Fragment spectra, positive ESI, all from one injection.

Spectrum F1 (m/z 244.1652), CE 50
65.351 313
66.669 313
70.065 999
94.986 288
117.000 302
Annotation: Ion formula probably C11H22N3O3+. Some main peaks are unassigned, so the spectrum may be mixed. Retention time: 13.0 min.

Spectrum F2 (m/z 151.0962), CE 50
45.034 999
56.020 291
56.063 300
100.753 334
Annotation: Ion C6H15O4+, likely [M+H]+ of C6H14O4; structure open. (p = 0.81). Retention time: 13.0 min.
Candidates for C6H14O4 [M+H]+, with the chance of each: Triethylene glycol, OCCOCCOCCO: 35%; 2,4-dimethoxybutane-1,3-diol, COCC(O)C(CO)OC: 4%; not listed: 61%
Fragment ions: 45.034 C2H5O+

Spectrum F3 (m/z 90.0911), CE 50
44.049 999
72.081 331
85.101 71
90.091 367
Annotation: Ion C4H12NO+, likely [M+H]+ of C4H11NO; structure open. (p = 0.83) The spectrum may be mixed. Retention time: 13.0 min.
Candidates for C4H11NO [M+H]+, with the chance of each: Dimethylethanolamine, CN(C)CCO: 41%; 2-(ethylamino)ethanol, CCNCCO: 10%; propan-2-yloxymethanamine, CC(C)OCN: 4%; not listed: 45%
Fragment ions: 44.049 C2H6N+ (C2H6O lost); 72.081 C4H10N+ (H2O lost); 90.091 precursor

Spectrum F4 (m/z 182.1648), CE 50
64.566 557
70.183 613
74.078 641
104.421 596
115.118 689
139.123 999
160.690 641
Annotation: Composition C10H20N3+; not identified further. This scan alone may not settle the call. Some main peaks are unassigned, so the spectrum may be mixed. Retention time: 13.0 min.

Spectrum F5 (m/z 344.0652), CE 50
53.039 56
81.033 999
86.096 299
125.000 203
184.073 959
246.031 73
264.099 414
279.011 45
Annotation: Mass differences fit HPO3 to 264.099. Ranked ion formulas (unconfirmed): C10H20NO8P2+ (score 0.85, explains 89%). Under C10H20NO8P2+: peaks explained: 264.099 C10H19NO5P+, 184.073 C5H15NO4P+, 125.000 C2H6O4P+, 86.096 C5H12N+, 81.033 C5H5O+, 53.039 C4H5+. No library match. Retention time: 13.0 min.

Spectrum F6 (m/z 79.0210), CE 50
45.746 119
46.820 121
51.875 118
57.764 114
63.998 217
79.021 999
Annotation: Composition C2H7OS+; not identified further. This scan alone may not settle the call. Retention time: 13.0 min.

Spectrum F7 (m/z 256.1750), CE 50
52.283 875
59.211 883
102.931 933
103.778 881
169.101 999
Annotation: Ion formula probably C10H26NO6+. Another ion of the same compound would help confirm this. Some main peaks are unassigned, so the spectrum may be mixed. Retention time: 13.0 min.

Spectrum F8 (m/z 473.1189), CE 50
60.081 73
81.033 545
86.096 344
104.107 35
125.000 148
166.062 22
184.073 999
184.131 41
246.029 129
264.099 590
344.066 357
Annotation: Ion C14H27N4O10P2+, likely [M+H]+ of C14H26N4O10P2; structure open. Class: Organooxygen compounds. (p = 0.78). Retention time: 13.0 min.
Candidates for C14H26N4O10P2 [M+H]+, with the chance of each: C[N+](C)(C)CCOP(=O)(O)OP(=O)([O-])OCC1OC(n2ccc(N)nc2=O)CC1O: 31%; not listed: 69%
Fragment ions: 60.081 C3H10N+; 81.033 C5H5O+; 86.096 C5H12N+; 125.000 C2H6O4P+; 184.073 C5H15NO4P+; 264.099 C10H19NO5P+; 344.066 C10H20NO8P2+

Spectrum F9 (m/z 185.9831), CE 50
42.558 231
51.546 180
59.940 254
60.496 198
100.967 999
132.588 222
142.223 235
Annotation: Reads as inorganic or metal-containing ion. This scan alone may not settle the call. (p = 0.78). Retention time: 13.0 min.

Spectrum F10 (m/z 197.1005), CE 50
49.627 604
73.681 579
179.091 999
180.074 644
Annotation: Ion C6H14N4NaO2+, likely [M+Na]+ of C6H14N4O2; structure open. (p = 0.77). Retention time: 13.0 min.
Candidates for C6H14N4O2 [M+Na]+, with the chance of each: Arginine, NC(N)=NCCCC(N)C(=O)O: 15%; not listed: 85%
Fragment ions: 179.091 C6H12N4NaO+ (H2O lost); 180.074 C6H11N3NaO2+ (NH3 lost)

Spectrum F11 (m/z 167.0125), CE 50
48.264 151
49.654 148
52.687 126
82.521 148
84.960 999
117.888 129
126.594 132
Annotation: Reads as inorganic or metal-containing ion. This scan alone may not settle the call. (p = 0.78). Retention time: 13.0 min.

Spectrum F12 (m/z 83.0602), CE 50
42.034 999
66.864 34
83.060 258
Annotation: Composition C4H7N2+; not identified further. This scan alone may not settle the call. (p = 0.98). Retention time: 13.0 min.
Fragment ions: 42.034 C2H4N+ (C2H3N lost); 83.060 precursor

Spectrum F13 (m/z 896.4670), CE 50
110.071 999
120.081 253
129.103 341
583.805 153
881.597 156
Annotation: By mass alone: 129.103 C6H13N2O+, 120.081 C8H10N+, 110.071 C5H8N3+. No formula scored well. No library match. The spectrum may be mixed. Retention time: 13.1 min.

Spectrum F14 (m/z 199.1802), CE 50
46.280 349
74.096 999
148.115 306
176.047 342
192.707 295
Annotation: Ion C11H23N2O+, likely [M+H]+ of C11H22N2O; structure open. Some main peaks are unassigned, so the spectrum may be mixed. Retention time: 13.1 min.

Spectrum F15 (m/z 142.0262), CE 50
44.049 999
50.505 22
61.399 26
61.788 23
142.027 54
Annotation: Tentatively Ethanolamine phosphate, NCCOP(=O)(O)O (C2H8NO4P, [M+H]+). This scan alone may not settle the call. (p = 0.56). Retention time: 13.1 min.
Candidates for C2H8NO4P [M+H]+, with the chance of each: Ethanolamine phosphate, NCCOP(=O)(O)O: 56%; not listed: 44%
Fragment ions: 44.049 C2H6N+ (H3PO4 lost); 142.027 precursor

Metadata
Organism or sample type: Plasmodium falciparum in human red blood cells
Acquired on: Thermo Orbitrap Exploris 240
Sample: strain: PfD7-GFP; material: red blood cells; treatment: vehicle (DMSO); health: infected; time: 12 h; chromatography: HILIC; Atlantis Premier BEH Z-HILIC (100 x 2.1mm, 1.7um)
Data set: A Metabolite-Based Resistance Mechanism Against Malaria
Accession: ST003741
